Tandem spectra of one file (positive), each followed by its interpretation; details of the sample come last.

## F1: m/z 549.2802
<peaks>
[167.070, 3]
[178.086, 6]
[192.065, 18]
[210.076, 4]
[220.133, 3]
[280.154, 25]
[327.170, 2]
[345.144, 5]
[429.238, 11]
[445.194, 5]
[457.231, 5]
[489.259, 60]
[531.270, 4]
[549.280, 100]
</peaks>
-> Candidate ion formulas, none certain: C28H41N2O9+, score 0.62. The first would be C28H40N2O9 as [M+H]+. Assuming C28H41N2O9+: main product ions: 531.270 C28H39N2O8+, 489.259 C26H37N2O7+, 429.238 C24H33N2O5+, 345.144 C18H21N2O5+, 280.154 C15H22NO4+, 220.133 C13H18NO2+, 210.076 C10H12NO4+, 192.065 C10H10NO3+, 178.086 C10H12NO2+, 167.070 C9H11O3+. Precursor loses C2H4O2 to 489.259. It comes off at 354 s.

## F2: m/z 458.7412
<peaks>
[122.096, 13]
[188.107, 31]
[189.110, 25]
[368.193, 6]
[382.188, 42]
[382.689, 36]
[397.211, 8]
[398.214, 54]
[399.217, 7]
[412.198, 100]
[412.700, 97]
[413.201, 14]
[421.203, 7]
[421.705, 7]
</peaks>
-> Precursor loses C2H6O to 412.700. Small ions: 122.096 C8H12N+. It comes off at 326 s.

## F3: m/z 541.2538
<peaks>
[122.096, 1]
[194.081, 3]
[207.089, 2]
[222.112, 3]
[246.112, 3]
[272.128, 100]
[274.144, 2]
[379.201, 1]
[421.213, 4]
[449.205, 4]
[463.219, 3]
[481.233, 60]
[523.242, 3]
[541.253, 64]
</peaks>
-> [M+H]+ of C29H36N2O8; a weak lead is CCC12C=CCN3CCC4(c5cc(C=CC(=O)OC)c(OC)cc5N(C)C4C(O)(C(=O)OC)C1OC(C)=O)C32 or something close to it. It comes off at 327 s.
Structure candidates for C29H36N2O8 [M+H]+, most likely first: CCC12C=CCN3CCC4(c5cc(C=CC(=O)OC)c(OC)cc5N(C)C4C(O)(C(=O)OC)C1OC(C)=O)C32 (0.24); C=C(C(=O)OC)c1cc2c(cc1OC)N(C)C1C(O)(C(=O)OC)C(OC(C)=O)C3(CC)C=CCN4CCC21C43 (0.12); other (0.64)
Fragment ions: 541.253 C29H37N2O8+ (precursor); 481.233 C27H33N2O6+; 272.128 C16H18NO3+

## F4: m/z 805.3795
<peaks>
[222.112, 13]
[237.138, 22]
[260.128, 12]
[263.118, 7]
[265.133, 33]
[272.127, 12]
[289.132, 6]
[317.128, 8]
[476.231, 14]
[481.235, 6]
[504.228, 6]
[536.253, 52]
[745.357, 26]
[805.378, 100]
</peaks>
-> Ion formula probably C46H53N4O9+. Another ion of the same compound would help confirm this. It comes off at 371 s.
Fragment ions: 805.378 C46H53N4O9+ (precursor); 745.357 C44H49N4O7+; 536.253 C33H34N3O4+; 504.228 C32H30N3O3+; 481.235 C27H33N2O6+; 317.128 C20H17N2O2+; 289.132 C19H17N2O+; 265.133 C17H17N2O+; 263.118 C17H15N2O+; 260.128 C15H18NO3+; 237.138 C16H17N2+; 222.112 C12H16NO3+

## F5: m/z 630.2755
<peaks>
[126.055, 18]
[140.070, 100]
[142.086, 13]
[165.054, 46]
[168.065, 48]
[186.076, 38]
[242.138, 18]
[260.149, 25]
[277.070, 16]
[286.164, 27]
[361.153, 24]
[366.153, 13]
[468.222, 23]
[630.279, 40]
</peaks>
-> Ion formula probably C29H44NO14+. It comes off at 341 s.
Fragment ions: 630.279 C29H44NO14+ (precursor); 468.222 C23H34NO9+; 361.153 C19H23NO6+•; 277.070 C14H13O6+; 260.149 C12H22NO5+; 242.138 C12H20NO4+; 186.076 C8H12NO4+; 168.065 C8H10NO3+; 165.054 C9H9O3+; 142.086 C7H12NO2+; 140.070 C7H10NO2+; 126.055 C6H8NO2+

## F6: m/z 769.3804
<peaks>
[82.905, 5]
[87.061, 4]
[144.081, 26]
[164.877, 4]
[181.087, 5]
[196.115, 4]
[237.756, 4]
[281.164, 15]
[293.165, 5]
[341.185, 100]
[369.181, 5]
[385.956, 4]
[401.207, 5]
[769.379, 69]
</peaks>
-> Ion formula probably C40H58NaO13+. Another ion of the same compound would help confirm this. It comes off at 350 s.

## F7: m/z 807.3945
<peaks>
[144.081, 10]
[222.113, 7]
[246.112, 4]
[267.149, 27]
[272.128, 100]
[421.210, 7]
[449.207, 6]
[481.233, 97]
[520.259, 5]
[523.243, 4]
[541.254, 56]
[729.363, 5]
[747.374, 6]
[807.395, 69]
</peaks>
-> Ion formula probably C46H55N4O9+. It comes off at 326 s.
Fragment ions: 807.395 C46H55N4O9+ (precursor); 747.374 C44H51N4O7+; 729.363 C44H49N4O6+; 541.254 C29H37N2O8+; 520.259 C33H34N3O3+; 481.233 C27H33N2O6+; 449.207 C26H29N2O5+; 272.128 C16H18NO3+; 267.149 C17H19N2O+; 246.112 C14H16NO3+; 222.113 C12H16NO3+; 144.081 C10H10N+

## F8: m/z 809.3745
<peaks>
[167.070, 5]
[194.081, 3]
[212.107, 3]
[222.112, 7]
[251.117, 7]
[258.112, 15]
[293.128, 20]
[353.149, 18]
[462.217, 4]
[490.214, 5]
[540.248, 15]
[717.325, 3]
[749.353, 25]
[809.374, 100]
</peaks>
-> Likely formula C45H52N4O10 ([M+H]+, ion C45H53N4O10+). It comes off at 359 s.
Fragment ions: 809.374 C45H53N4O10+ (precursor); 749.353 C43H49N4O8+; 717.325 C39H47N3O10+•; 540.248 C32H34N3O5+; 490.214 C31H28N3O3+; 462.217 C30H28N3O2+; 353.149 C20H21N2O4+; 293.128 C18H17N2O2+; 258.112 C15H16NO3+; 251.117 C16H15N2O+; 222.112 C12H16NO3+; 212.107 C14H14NO+; 194.081 C10H12NO3+; 167.070 C9H11O3+

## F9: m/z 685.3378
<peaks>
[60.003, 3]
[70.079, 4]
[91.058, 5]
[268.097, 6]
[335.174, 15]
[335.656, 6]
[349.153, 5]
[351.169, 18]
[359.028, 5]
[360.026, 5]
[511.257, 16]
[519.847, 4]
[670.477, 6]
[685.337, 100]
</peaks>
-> The ion is C42H45N4O5+. Another ion of the same compound would help confirm this. It comes off at 375 s.

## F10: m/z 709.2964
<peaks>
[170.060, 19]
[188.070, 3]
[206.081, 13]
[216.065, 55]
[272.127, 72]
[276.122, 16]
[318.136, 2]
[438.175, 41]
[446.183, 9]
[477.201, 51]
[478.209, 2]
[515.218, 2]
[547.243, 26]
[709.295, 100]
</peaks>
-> Candidate ion formulas, none certain: C37H45N2O12+, score 0.08. Precursor loses C6H10O5 to 547.243. It comes off at 340 s.

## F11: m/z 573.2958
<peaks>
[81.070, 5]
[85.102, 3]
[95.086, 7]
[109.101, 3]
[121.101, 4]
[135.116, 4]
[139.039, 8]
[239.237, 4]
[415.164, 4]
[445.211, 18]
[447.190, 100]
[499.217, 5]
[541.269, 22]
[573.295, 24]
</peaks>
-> Candidate ion formulas, none certain: C34H41N2O6+, score 0.10. Precursor loses CH4O to 541.269. Small ions: 95.086 C7H11+, 81.070 C6H9+. It comes off at 365 s.

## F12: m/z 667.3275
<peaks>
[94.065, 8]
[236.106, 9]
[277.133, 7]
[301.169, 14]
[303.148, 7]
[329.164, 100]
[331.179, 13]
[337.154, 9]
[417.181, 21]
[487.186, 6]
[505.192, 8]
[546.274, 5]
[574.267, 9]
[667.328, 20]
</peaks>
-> The ion is C32H52NaO13+. A better scan would help confirm this. Some main peaks are unassigned, so the spectrum may be mixed. It comes off at 356 s.

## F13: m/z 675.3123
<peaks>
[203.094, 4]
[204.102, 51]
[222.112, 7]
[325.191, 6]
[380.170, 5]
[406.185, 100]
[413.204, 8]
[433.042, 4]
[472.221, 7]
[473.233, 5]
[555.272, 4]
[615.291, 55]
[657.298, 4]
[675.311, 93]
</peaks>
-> Ion formula probably C33H44N6NaO8+. Another ion of the same compound would help confirm this. It comes off at 337 s.
Fragment ions: 675.311 C33H44N6NaO8+ (precursor); 657.298 C33H42N6NaO7+; 615.291 C31H40N6NaO6+; 433.042 C18H10N4NaO8+; 325.191 C20H25N2O2+; 222.112 C12H16NO3+; 204.102 C12H14NO2+; 203.094 C10H11N4O+

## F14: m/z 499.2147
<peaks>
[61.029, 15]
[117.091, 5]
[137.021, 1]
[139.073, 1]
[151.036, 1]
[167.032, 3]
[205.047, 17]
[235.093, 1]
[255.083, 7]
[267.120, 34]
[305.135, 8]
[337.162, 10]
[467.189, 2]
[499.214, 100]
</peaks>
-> [M+Na]+ of C22H36O11; a weak lead is C=CC1C(OC2OC(CO)C(O)C(O)C2O)OC=C(C(=O)OC)C1CC(OC)OCCCC or something close to it. Class: Prenol lipids. It comes off at 357 s.
Structure candidates for C22H36O11 [M+Na]+, most likely first: C=CC1C(OC2OC(CO)C(O)C(O)C2O)OC=C(C(=O)OC)C1CC(OC)OCCCC (0.59); other (0.41)
Fragment ions: 499.214 C22H36NaO11+ (precursor); 467.189 C21H32NaO10+; 337.162 C16H26NaO6+; 305.135 C15H22NaO5+; 267.120 C12H20NaO5+; 255.083 C10H16NaO6+; 205.047 C9H10NaO4+; 167.032 C6H8NaO4+; 139.073 C6H12NaO2+; 117.091 C6H13O2+; 61.029 C2H5O2+

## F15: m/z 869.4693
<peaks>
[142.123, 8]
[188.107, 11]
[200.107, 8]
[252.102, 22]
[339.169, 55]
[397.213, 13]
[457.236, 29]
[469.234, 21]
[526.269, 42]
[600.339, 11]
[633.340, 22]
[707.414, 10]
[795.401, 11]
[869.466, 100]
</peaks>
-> Precursor loses C6H10O5 to 707.414. Small ions: 142.123 C8H16NO+. It comes off at 343 s.

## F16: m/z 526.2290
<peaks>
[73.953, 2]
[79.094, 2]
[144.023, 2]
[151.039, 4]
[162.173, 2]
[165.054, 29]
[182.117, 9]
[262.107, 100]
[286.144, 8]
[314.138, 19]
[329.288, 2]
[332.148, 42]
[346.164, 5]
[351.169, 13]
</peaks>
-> Likely formula C25H35NO11 ([M+H]+, ion C25H36NO11+). Class: Prenol lipids. It comes off at 346 s.
Fragment ions: 351.169 C18H25NO6+•; 346.164 C19H24NO5+; 332.148 C18H22NO5+; 314.138 C18H20NO4+; 286.144 C17H20NO3+; 262.107 C14H16NO4+; 182.117 C10H16NO2+; 165.054 C9H9O3+; 151.039 C8H7O3+

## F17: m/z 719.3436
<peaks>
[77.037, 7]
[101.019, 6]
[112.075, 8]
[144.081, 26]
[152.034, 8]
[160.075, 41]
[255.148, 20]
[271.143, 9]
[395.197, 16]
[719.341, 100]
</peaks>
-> Ion formula probably C42H47N4O7+. It comes off at 367 s.
Fragment ions: 719.341 C42H47N4O7+ (precursor); 395.197 C23H27N2O4+; 271.143 C13H21NO5+•; 255.148 C16H19N2O+; 160.075 C10H10NO+; 152.034 C7H6NO3+; 144.081 C10H10N+; 112.075 C6H10NO+

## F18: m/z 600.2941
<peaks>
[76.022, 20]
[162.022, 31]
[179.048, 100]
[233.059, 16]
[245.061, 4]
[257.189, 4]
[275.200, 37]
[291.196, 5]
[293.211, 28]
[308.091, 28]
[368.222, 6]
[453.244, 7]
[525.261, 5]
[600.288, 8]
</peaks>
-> Ion formula probably C28H46N3O9S+. It comes off at 348 s.
Fragment ions: 600.288 C28H46N3O9S+ (precursor); 525.261 C26H41N2O7S+; 293.211 C18H29O3+; 291.196 C18H27O3+; 275.200 C18H27O2+; 257.189 C18H25O+; 179.048 C5H11N2O3S+; 162.022 C5H8NO3S+; 76.022 C2H6NS+

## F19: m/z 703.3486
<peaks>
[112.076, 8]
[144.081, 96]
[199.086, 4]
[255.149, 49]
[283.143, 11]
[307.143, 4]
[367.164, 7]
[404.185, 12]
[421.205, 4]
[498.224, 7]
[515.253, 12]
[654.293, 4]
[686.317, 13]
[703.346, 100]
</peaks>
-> Likely formula C42H46N4O6 ([M+H]+, ion C42H47N4O6+). It comes off at 374 s.
Structure candidates for C42H46N4O6 [M+H]+, most likely first: CCC12C=CCN3CCC4(C(=C(C(=O)OC)C1)Nc1cc(O)c(C5C6OC6C67CCC8(Nc9ccccc9C89CCN5C69)C(C(=O)OC)C7)cc14)C32 (0.08); Melosuavine E, CCC12C=CCN3CCC4(C(=Nc5cc(O)c(C6C=CC7(CC)CC(C(=O)OC)C8=Nc9c(O)cccc9C89CCN6C79)cc54)C(C(=O)OC)C1)C32 (0.06); CCC12CC(C(=O)OC)=C3Nc4ccccc4C34CCN(C(c3ccc5c(c3)C36CCN7CC=CC8(CC3(C(=O)OC)C(O)(N5)C8C)C76)C3OC31)C42 (0.04); other (0.82)
Fragment ions: 703.346 C42H47N4O6+ (precursor); 515.253 C31H35N2O5+; 404.185 C25H26NO4+; 307.143 C19H19N2O2+; 283.143 C17H19N2O2+; 255.149 C16H19N2O+; 199.086 C12H11N2O+; 144.081 C10H10N+; 112.076 C6H10NO+

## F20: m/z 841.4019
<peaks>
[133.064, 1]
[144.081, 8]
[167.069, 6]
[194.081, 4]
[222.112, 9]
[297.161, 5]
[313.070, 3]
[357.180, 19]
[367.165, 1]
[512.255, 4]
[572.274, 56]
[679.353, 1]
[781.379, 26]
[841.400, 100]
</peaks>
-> [M+H]+ of C46H56N4O11; a weak lead is CCC(=O)C(O)C1CN(C=O)CCc2c([nH]c3ccccc23)C(C(=O)OC)(c2cc3c(cc2OC)N(C)C2C(O)(C(=O)OC)C(OC(C)=O)C4(CC)C=CCN5CCC32C54)C1 or something close to it. It comes off at 347 s.
Structure candidates for C46H56N4O11 [M+H]+, most likely first: CCC(=O)C(O)C1CN(C=O)CCc2c([nH]c3ccccc23)C(C(=O)OC)(c2cc3c(cc2OC)N(C)C2C(O)(C(=O)OC)C(OC(C)=O)C4(CC)C=CCN5CCC32C54)C1 (0.33); CCC1(O)CC2CC(C(=O)OC)(c3cc4c(cc3OC)N(C=O)C3C(O)(C(=O)OC)C(OC(C)=O)C5(CC)C=CCN6CCC43C65)c3[nH]c4ccccc4c3CC[N+]([O-])(C2)C1 (0.05); CCC1(O)CN2CCc3c([nH]c4ccccc34)C(C(=O)OC)(c3cc4c(cc3OC)N(C=O)C3C(O)(C(=O)OC)C(OC(C)=O)C5(CC)C=CCN6CCC43C65)CC(C2)C1O (0.04); CCC(O)CC1CN(C=O)CCc2c([nH]c3ccccc23)C(C(=O)OC)(c2cc3c(cc2OC)N(C=O)C2C(O)(C(=O)OC)C(OC(C)=O)C4(CC)C=CCN5CCC32C54)C1 (0.03); other (0.55)
Fragment ions: 841.400 C46H57N4O11+ (precursor); 781.379 C44H53N4O9+; 572.274 C33H38N3O6+; 512.255 C31H34N3O4+; 357.180 C20H25N2O4+; 313.070 C17H13O6+; 297.161 C18H21N2O2+; 222.112 C12H16NO3+; 194.081 C10H12NO3+; 167.069 C7H9N3O2+•; 144.081 C10H10N+

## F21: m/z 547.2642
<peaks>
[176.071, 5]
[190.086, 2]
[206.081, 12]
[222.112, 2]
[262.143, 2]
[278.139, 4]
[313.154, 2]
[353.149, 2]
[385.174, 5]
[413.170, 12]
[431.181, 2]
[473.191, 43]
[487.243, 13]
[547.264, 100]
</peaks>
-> Candidate ion formulas, none certain: C28H39N2O9+, score 0.41. Precursor loses C2H4O2 to 487.243. It comes off at 327 s.

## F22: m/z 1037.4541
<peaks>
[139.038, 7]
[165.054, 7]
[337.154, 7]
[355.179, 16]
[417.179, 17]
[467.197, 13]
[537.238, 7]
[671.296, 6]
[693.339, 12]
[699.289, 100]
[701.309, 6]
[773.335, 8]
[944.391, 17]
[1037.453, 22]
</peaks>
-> Ion formula probably C49H74NaO22+. Another ion of the same compound would help confirm this. It comes off at 353 s.
Fragment ions: 1037.453 C49H74NaO22+ (precursor); 701.309 C26H53O21+; 671.296 C25H51O20+; 165.054 C9H9O3+; 139.038 C7H7O3+

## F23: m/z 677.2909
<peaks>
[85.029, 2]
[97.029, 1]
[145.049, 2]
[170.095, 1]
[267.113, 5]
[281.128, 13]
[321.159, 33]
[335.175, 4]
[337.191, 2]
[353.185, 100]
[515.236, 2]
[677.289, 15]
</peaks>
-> Ion formula probably C33H45N2O13+. It comes off at 354 s.
Fragment ions: 677.289 C33H45N2O13+ (precursor); 353.185 C21H25N2O3+; 321.159 C20H21N2O2+; 281.128 C17H17N2O2+; 267.113 C16H15N2O2+

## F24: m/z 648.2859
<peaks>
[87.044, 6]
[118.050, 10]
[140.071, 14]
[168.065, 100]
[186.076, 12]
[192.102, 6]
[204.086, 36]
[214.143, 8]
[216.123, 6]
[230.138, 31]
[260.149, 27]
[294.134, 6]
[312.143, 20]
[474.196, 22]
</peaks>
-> Candidate ion formulas, none certain: C29H46NO15+, score 0.80. The first would be C29H42O15 as [M+NH4]+. Assuming C29H46NO15+: main product ions: 474.196 C21H32NO11+, 312.143 C15H22NO6+, 294.134 C15H20NO5+, 260.149 C12H22NO5+, 230.138 C11H20NO4+, 216.123 C10H18NO4+, 214.143 C11H20NO3+, 204.086 C8H14NO5+, 192.102 C11H14NO2+, 186.076 C8H12NO4+, 168.065 C8H10NO3+, 87.044 C4H7O2+. It comes off at 334 s.

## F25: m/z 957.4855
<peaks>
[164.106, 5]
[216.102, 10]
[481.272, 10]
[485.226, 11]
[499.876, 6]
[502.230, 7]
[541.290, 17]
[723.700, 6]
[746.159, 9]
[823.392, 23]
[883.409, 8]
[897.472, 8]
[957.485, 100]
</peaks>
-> Ion formula probably C49H74NaO17+. Another ion of the same compound would help confirm this. It comes off at 361 s.

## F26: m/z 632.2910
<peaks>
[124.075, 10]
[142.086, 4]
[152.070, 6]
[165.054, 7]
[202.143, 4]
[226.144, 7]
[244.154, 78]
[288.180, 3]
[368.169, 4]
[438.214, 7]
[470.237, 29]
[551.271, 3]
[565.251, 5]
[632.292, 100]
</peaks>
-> Ion formula probably C27H47NNaO14+. Another ion of the same compound would help confirm this. It comes off at 350 s.
Fragment ions: 632.292 C27H47NNaO14+ (precursor); 565.251 C25H41O14+; 470.237 C21H37NNaO9+; 288.180 C14H26NO5+; 244.154 C12H22NO4+; 226.144 C12H20NO3+; 202.143 C10H20NO3+; 165.054 C9H9O3+; 152.070 C8H10NO2+; 142.086 C7H12NO2+; 124.075 C7H10NO+

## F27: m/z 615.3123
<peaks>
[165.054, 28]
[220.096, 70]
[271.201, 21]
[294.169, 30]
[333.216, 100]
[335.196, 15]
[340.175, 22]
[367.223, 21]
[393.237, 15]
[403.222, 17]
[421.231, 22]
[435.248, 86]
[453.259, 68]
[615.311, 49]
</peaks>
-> Candidate ion formulas, none certain: C29H47N2O12+, score 0.11. Precursor loses C6H10O5 to 453.259, C6H12O6 to 435.248. It comes off at 330 s.

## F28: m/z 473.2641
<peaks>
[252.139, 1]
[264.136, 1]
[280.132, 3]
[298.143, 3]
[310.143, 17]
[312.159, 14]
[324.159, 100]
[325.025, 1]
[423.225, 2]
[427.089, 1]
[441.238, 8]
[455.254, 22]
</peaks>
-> Ion formula probably C26H37N2O6+. It comes off at 359 s.
Fragment ions: 455.254 C26H35N2O5+; 441.238 C25H33N2O5+; 324.159 C20H22NO3+; 312.159 C19H22NO3+; 310.143 C19H20NO3+

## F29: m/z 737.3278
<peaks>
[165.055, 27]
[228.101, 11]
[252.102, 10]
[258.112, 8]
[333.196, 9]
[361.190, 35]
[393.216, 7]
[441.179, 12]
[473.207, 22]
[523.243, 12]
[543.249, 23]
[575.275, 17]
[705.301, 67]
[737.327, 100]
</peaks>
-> Candidate ion formulas, none certain: C39H49N2O12+, score 0.08. Precursor loses CH4O to 705.301, C6H10O5 to 575.275. It comes off at 332 s.

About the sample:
Species: Catharanthus roseus
Mass spectrometer: Orbitrap Fusion
Setting: botanical garden, adult live plants
Material: leaf
Study: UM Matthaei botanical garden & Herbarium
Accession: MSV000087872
